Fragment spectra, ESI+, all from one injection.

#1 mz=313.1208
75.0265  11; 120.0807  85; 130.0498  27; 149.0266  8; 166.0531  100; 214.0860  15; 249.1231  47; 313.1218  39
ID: [M+H]+ of C14H20N2O4S; a weak lead is CS(=O)CCC(NC(=O)C(N)Cc1ccccc1)C(=O)O or something close to it. Class: Carboxylic acids and derivatives. Estimated probability 0.68. Retention 31 s.
Chance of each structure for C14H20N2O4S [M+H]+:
- CS(=O)CCC(NC(=O)C(N)Cc1ccccc1)C(=O)O (68%)
- none of these (32%)

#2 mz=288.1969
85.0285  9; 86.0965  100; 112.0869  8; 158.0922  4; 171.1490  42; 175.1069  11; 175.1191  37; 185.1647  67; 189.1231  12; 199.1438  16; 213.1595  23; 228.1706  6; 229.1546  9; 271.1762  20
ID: Small ions: 86.0965 C5H12N+, 85.0285 C4H5O2+. Retention 30 s.

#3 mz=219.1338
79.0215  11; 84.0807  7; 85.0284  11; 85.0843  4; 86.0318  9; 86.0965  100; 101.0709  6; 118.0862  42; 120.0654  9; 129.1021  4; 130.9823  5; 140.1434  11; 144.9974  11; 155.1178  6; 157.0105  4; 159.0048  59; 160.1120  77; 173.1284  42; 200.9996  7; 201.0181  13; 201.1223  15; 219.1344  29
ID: Losses from the precursor: H2O to 201.1223, CH2O2 to 173.1284. Ion C9H19N2O4+, likely [M+H]+ of C9H18N2O4; structure open. Class: Carboxylic acids and derivatives. Estimated probability 0.83. Retention 23 s.

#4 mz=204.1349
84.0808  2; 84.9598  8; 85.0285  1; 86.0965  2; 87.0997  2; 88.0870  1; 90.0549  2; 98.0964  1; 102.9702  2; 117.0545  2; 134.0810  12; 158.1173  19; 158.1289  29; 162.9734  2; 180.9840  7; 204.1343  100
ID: Losses from the precursor: CH2O2 to 158.1289. Best ion formula, uncertain: C8H18N3O3+. This spectrum alone may not be enough to confirm it. Estimated probability 0.77. Retention 24 s.
Chance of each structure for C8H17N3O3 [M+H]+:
- CN=C(NC)NCCCC(O)C(=O)O (in silico) (14%)
- none of these (86%)

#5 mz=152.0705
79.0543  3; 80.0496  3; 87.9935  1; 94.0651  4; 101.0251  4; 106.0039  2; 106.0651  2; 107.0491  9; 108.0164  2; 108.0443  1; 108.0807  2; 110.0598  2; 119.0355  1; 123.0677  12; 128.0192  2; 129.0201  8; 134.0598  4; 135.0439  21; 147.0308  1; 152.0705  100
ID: Losses from the precursor: NH3 to 135.0439, H2O to 134.0598, CH3NO to 107.0491, CH2O2 to 106.0651. Best ion formula, uncertain: C8H10NO2+. This spectrum alone may not be enough to confirm it. Estimated probability 0.53. Retention 22 s.

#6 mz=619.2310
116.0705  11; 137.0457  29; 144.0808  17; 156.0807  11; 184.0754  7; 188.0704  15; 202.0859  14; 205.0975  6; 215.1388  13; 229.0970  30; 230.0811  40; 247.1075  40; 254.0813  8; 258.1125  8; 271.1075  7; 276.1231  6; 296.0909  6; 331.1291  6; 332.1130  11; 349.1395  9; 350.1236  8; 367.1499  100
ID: Small ions: 156.0807 C11H10N+, 144.0808 C10H10N+, 116.0705 C5H10NO2+. Retention 29 s.

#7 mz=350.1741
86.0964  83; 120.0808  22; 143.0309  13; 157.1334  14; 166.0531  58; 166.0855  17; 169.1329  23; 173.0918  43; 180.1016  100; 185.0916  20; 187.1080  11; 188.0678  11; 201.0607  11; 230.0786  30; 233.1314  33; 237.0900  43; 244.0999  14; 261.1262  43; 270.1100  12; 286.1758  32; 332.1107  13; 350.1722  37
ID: Fragment formulas: 180.1016 C10H14NO2+, 86.0964 C5H12N+. Ion C14H28N3O5S+, likely [M+H]+ of C14H27N3O5S; structure open. Estimated probability 0.82. Retention 32 s.
Chance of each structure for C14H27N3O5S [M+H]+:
- CCC(C)C(N)C(=O)NC(CCS(C)=O)C(=O)NC(C)C(=O)O (in silico) (4%)
- CC(C)CC(N)C(=O)NC(CCS(C)=O)C(=O)NC(C)C(=O)O (in silico) (3%)
- CCC(C)C(N)C(=O)NC(C)C(=O)NC(CCS(C)=O)C(=O)O (in silico) (3%)
- none of these (90%)

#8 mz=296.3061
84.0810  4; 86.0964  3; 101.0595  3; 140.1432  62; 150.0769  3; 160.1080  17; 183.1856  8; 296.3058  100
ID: Composition C18H38N3+; not identified further. This scan alone may not settle the call. Estimated probability 0.96. Retention 24 s.

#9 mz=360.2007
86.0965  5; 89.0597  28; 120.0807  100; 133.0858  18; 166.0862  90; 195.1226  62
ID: Small ions: 120.0807 C8H10N+, 89.0597 C4H9O2+. Ranked ion formulas (unconfirmed): C17H30NO7+ (90% of fragment height). Retention 29 s.

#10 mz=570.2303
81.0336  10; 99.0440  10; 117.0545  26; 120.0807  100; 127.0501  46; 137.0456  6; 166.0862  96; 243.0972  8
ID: Small ions: 127.0501 C5H7N2O2+, 120.0807 C8H10N+, 117.0545 C5H9O3+. Retention 30 s.

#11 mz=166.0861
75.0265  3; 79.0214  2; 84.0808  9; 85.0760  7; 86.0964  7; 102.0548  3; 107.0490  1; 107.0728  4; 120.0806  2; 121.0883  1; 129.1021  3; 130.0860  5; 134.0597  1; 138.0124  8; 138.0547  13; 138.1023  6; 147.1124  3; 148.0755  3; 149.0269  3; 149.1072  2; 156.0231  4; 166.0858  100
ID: Losses from the precursor: H2O to 148.0755, C2H4 to 138.0547, CH2O2 to 120.0806. Assigned ions: 138.0547 C7H8NO2+, 102.0548 C4H8NO2+, 84.0808 C5H10N+. Ion C9H12NO2+, likely [M+H]+ of C9H11NO2; structure open. Retention 22 s.

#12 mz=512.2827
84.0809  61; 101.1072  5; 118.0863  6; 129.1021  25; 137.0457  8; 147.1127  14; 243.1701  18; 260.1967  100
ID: Small ions: 147.1127 C6H15N2O2+, 118.0863 C5H12NO2+, 84.0809 C5H10N+. Retention 25 s.

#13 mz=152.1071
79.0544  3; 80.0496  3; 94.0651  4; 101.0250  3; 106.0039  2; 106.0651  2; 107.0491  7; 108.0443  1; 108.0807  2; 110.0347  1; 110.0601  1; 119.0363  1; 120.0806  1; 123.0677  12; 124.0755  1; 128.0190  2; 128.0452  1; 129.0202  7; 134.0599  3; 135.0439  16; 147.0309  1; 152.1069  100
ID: Losses from the precursor: C2H7N to 107.0491, C2H6O to 106.0651. Ion C9H14NO+, likely [M+H]+ of C9H13NO; structure open. Estimated probability 0.80. Retention 22 s.

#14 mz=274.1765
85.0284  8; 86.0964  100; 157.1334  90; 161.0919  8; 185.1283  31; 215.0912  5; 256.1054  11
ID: Ion C12H24N3O4+, likely [M+H]+ of C12H23N3O4; structure open. Class: Polypeptides. Estimated probability 0.98. Retention 34 s.
Chance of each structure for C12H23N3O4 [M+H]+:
- Ile-Ala-Ala, CCC(C)C(N)C(=O)NC(C)C(=O)NC(C)C(=O)O (13%)
- Leu-Ala-Ala, CC(C)CC(N)C(=O)NC(C)C(=O)NC(C)C(=O)O (7%)
- Ala-Ile-Ala, CCC(C)C(NC(=O)C(C)N)C(=O)NC(C)C(=O)O (5%)
- Ala-Leu-Ala, CC(C)CC(NC(=O)C(C)N)C(=O)NC(C)C(=O)O (3%)
- none of these (72%)

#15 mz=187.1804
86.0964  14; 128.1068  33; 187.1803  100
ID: Losses from the precursor: C3H9N to 128.1068. Ion C10H23N2O+, likely [M+H]+ of C10H22N2O; structure open. Estimated probability 0.96. Retention 19 s.

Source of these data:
Sample origin: Tunicata
Mass spectrometer: Q Exactive
Preparation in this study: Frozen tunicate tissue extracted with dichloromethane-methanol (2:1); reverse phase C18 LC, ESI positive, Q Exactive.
Study design: Didemnid tunicates were collected around Algoa Bay, extracted for untargeted LC-MS/MS. The data were used for feature-based molecular networking and GNPS ion identity networking to explore natural products across tunicate species and sites.
Strain: Didemnum sp - Orange
Extract: dichloromethane-methanol (2:1)
Method: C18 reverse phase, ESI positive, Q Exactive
Material: tunicate tissue
Title: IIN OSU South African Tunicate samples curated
